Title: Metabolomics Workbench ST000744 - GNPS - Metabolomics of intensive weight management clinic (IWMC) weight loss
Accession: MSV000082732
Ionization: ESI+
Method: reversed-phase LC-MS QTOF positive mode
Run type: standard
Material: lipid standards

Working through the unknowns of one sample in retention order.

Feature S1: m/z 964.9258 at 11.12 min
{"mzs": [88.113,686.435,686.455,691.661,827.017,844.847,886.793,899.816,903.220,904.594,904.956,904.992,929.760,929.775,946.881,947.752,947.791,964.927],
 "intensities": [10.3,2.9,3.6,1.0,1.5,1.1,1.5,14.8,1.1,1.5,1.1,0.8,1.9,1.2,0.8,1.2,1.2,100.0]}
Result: Tentative composition C61H122NO6+.

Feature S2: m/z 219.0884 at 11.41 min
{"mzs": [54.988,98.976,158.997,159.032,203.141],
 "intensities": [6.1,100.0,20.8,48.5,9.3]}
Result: Reads as metal adduct ion.

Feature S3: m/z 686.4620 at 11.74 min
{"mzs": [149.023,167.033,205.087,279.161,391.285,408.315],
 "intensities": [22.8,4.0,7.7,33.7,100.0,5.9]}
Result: Tentative formulas, best first: C40H64NO8+ 0.20.
